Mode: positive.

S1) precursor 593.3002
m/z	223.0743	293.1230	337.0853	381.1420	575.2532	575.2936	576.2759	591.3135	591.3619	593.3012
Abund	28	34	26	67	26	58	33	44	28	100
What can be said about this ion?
Neutral losses: NH3 to 576.2759, H2O to 575.2936. tR 5.3 min.

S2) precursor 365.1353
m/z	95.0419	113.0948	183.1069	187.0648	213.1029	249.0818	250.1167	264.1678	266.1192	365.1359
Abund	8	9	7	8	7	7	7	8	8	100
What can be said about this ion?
The ion is C20H22NaO5+. This ion alone may not settle the call. tR 5.4 min.

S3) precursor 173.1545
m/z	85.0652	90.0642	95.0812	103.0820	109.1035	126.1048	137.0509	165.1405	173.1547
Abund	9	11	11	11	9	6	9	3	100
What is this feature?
Best ion formula, uncertain: C10H21O2+. This scan alone may not settle the call. tR 5.5 min.

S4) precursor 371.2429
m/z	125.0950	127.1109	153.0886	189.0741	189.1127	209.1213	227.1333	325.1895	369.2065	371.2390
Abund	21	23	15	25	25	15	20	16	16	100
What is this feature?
Best ion formula, uncertain: C20H35O6+. This ion alone may not settle the call. tR 5.5 min.

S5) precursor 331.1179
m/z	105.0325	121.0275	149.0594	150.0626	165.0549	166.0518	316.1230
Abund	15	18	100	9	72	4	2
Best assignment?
Ion C18H19O6+, likely [M+H]+ of C18H18O6; structure open. Likely class: Benzene and substituted derivatives. This scan alone may not settle the call. Confidence 0.91. tR 5.6 min.
Chance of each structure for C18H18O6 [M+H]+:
O=C(OCCOCCOC(=O)c1ccc(O)cc1)c1ccccc1 (in silico) (0.07)
O=C(OCCOCCOC(=O)c1ccccc1O)c1ccccc1 (in silico) (0.04)
other (0.89)
Fragment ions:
105.0325 = C7H5O+
121.0275 = C7H5O2+
149.0594 = C9H9O2+
165.0549 = C9H9O3+

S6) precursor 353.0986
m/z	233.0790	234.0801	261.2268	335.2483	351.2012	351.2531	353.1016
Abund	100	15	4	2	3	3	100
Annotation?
Ion C18H18NaO6+, likely [M+Na]+ of C18H18O6; structure open. Confidence 0.74. tR 5.6 min.
Chance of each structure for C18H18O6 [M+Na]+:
O=C(OCCOCCOC(=O)c1ccccc1O)c1ccccc1 (in silico) (0.19)
other (0.81)

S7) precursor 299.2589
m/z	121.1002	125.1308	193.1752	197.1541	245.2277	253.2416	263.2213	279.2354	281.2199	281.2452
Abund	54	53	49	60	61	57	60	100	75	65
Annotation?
Best ion formula, uncertain: C18H35O3+. This scan alone may not settle the call. Some main peaks are unassigned, so the spectrum may be mixed. tR 5.6 min.

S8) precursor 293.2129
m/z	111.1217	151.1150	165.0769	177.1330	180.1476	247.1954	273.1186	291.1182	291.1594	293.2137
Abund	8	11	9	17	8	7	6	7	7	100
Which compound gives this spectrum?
Best ion formula, uncertain: C18H29O3+. This scan alone may not settle the call. tR 5.6 min.

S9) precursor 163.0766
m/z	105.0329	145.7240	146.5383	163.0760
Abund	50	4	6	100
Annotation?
The ion is C10H11O2+. This scan alone may not settle the call. Confidence 0.94. tR 5.6 min.
Chance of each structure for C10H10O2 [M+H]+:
Benzoylacetone, CC(=O)CC(=O)c1ccccc1 (0.23)
Allyl benzoate, C=CCOC(=O)c1ccccc1 (0.16)
other (0.61)
Fragment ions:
105.0329 = C7H5O+ loss of C3H6O
163.0760 = C10H11O2+ (precursor)

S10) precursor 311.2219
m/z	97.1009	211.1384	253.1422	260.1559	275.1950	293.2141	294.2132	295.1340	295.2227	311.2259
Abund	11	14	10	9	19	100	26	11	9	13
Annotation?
Ion C18H31O4+, likely [M+H]+ of C18H30O4; structure open. Confidence 0.82. tR 5.7 min.
Fragment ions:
97.1009 = C7H13+
253.1422 = C14H21O4+ loss of C4H10
293.2141 = C18H29O3+ loss of H2O

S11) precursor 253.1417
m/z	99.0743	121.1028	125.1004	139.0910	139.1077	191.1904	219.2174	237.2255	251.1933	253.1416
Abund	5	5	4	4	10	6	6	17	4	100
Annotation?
The ion is C12H22NaO4+. This ion alone may not settle the call. tR 5.7 min.

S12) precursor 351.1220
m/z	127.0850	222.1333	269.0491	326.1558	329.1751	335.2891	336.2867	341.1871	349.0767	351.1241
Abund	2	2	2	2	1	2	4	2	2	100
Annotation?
Best ion formula, uncertain: C19H20NaO5+. This ion alone may not settle the call. tR 5.8 min.

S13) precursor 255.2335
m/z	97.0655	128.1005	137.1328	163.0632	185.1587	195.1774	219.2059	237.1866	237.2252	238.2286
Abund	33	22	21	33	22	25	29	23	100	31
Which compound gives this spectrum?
Best ion formula, uncertain: C16H31O2+. tR 5.8 min.

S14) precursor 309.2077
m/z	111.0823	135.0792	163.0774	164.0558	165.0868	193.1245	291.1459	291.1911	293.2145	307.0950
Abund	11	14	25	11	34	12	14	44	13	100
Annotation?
Best ion formula, uncertain: C18H29O4+. This scan alone may not settle the call. Some main peaks are unassigned, so the spectrum may be mixed. tR 5.8 min.

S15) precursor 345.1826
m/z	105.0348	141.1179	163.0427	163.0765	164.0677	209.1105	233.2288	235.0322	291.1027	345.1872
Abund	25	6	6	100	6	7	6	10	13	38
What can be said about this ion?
Best ion formula, uncertain: C19H25N2O4+. This scan alone may not settle the call. Confidence 0.76. tR 5.8 min.
Fragment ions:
105.0348 = C7H5O+
163.0765 = C10H11O2+

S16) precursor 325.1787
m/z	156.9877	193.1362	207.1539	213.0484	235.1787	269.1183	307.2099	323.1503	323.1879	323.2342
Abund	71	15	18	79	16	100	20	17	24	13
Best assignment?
Neutral losses: C4H8 to 269.1183, C5H8O4 to 193.1362. tR 5.9 min.

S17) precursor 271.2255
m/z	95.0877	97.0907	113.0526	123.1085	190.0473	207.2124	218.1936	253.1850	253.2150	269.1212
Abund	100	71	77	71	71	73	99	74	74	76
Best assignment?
Best ion formula, uncertain: C16H31O3+. This scan alone may not settle the call. tR 5.9 min.

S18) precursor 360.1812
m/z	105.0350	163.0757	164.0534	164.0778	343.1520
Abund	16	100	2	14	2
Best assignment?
[M+NH4]+ of C20H22O5; best candidate, uncertain: Di(propylene glycol) dibenzoate, CC(COCC(C)OC(=O)c1ccccc1)OC(=O)c1ccccc1. Likely class: Benzene and substituted derivatives. Confidence 0.63. tR 6.0 min.
Chance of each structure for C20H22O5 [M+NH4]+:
Di(propylene glycol) dibenzoate, CC(COCC(C)OC(=O)c1ccccc1)OC(=O)c1ccccc1 (0.63)
2-(2-benzoyloxypropoxy)propyl benzoate, CC(COC(=O)c1ccccc1)OCC(C)OC(=O)c1ccccc1 (0.14)
2-(1-benzoyloxypropan-2-yloxy)propyl benzoate, CC(COC(=O)c1ccccc1)OC(C)COC(=O)c1ccccc1 (0.06)
3-(3-benzoyloxypropoxy)propyl benzoate, O=C(OCCCOCCCOC(=O)c1ccccc1)c1ccccc1 (0.04)
other (0.13)
Fragment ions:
105.0350 = C7H5O+
163.0757 = C10H11O2+

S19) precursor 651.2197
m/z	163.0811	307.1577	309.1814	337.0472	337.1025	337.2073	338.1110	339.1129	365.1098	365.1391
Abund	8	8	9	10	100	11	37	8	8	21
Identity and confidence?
Best ion formula, uncertain: C36H36NaO10+. This scan alone may not settle the call. Confidence 0.62. tR 6.0 min.

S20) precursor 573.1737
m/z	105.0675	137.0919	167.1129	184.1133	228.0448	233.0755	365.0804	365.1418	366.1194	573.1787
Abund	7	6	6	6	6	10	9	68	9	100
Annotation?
Best ion formula, uncertain: C30H30NaO10+. This ion alone may not settle the call. tR 6.1 min.

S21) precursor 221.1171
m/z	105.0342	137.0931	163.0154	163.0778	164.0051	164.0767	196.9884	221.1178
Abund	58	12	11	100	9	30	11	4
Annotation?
The ion is C13H17O3+. This scan alone may not settle the call. Some main peaks are unassigned, so the spectrum may be mixed. tR 6.2 min.

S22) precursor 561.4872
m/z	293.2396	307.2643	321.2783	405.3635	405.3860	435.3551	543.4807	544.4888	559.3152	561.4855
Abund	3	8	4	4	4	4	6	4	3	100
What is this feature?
Best ion formula, uncertain: C36H65O4+. tR 6.2 min.

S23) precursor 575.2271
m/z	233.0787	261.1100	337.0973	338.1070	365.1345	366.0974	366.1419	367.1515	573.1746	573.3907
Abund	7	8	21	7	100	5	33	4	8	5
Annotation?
Ion C31H36NaO9+, likely [M+Na]+ of C31H36O9; structure open. This scan alone may not settle the call. Confidence 0.73. tR 6.2 min.

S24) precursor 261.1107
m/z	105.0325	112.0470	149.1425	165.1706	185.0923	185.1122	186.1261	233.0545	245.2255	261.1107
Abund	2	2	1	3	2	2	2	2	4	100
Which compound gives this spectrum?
Best ion formula, uncertain: C13H18NaO4+. This ion alone may not settle the call. tR 6.2 min.

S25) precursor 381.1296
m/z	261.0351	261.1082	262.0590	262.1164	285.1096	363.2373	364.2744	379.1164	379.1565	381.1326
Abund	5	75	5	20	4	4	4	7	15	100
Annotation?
Best ion formula, uncertain: C20H22NaO6+. Confidence 0.61. tR 6.2 min.
Fragment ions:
261.0351 = C11H10NaO6+
261.1082 = C13H18NaO4+
381.1326 = C20H22NaO6+ (precursor)

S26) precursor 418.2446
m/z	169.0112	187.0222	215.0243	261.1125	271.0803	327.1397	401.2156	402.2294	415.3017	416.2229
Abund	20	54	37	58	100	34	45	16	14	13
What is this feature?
Best ion formula, uncertain: C20H36NO8+. This ion alone may not settle the call. tR 6.3 min.

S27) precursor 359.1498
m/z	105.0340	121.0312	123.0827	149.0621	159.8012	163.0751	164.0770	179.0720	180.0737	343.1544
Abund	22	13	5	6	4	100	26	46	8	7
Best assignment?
The ion is C20H23O6+. This scan alone may not settle the call. Confidence 0.91. tR 6.3 min.
Fragment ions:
105.0340 = C7H5O+
163.0751 = C10H11O2+
179.0720 = C10H11O3+

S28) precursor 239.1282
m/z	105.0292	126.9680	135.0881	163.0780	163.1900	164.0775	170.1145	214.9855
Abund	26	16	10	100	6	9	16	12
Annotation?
The ion is C13H19O4+. This scan alone may not settle the call. Some main peaks are unassigned, so the spectrum may be mixed. tR 6.4 min.

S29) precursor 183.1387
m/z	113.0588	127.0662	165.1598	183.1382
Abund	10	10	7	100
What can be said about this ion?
The ion is C11H19O2+. This scan alone may not settle the call. tR 6.4 min.

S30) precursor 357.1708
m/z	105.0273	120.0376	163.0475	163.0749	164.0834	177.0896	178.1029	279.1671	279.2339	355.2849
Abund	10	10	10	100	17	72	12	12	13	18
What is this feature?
Best ion formula, uncertain: C21H25O5+. This scan alone may not settle the call. Confidence 0.83. tR 6.4 min.
Chance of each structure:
Hexahydrocurcumin, COc1cc(CCC(=O)CC(O)CCc2ccc(O)c(OC)c2)ccc1O as [M+H-H2O]+ (0.23)
8-O-methylnodulisporin F, CCCC(=O)c1c(O)ccc(C2CC(C)Oc3cccc(OC)c32)c1O as [M+H]+ (0.03)
other (0.74)
Fragment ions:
163.0749 = C10H11O2+
177.0896 = C11H13O2+

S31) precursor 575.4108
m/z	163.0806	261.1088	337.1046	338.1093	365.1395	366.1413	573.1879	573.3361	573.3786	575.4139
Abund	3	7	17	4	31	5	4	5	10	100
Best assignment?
Best ion formula, uncertain: C29H60NaO9+. This ion alone may not settle the call. tR 6.4 min.

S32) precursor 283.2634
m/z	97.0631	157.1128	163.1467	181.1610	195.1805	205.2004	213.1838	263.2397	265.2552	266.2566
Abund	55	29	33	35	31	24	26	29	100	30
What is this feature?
Best ion formula, uncertain: C18H35O2+. Some main peaks are unassigned, so the spectrum may be mixed. tR 6.5 min.

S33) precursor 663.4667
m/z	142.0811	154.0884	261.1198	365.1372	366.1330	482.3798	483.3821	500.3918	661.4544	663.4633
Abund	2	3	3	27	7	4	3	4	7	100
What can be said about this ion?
Best ion formula, uncertain: C33H68NaO11+. This ion alone may not settle the call. tR 6.5 min.

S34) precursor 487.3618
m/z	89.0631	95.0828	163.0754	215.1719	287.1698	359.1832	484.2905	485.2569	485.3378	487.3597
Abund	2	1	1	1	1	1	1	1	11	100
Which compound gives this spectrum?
Best ion formula, uncertain: C25H52NaO7+. This ion alone may not settle the call. tR 6.5 min.

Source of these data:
Source given for the study: environmental samples
Mass spectrometer: maXis
Setting: semi-arid steppe facility
Material: soil swab near human cadaver
Treatment: cadaver decomposition
Method: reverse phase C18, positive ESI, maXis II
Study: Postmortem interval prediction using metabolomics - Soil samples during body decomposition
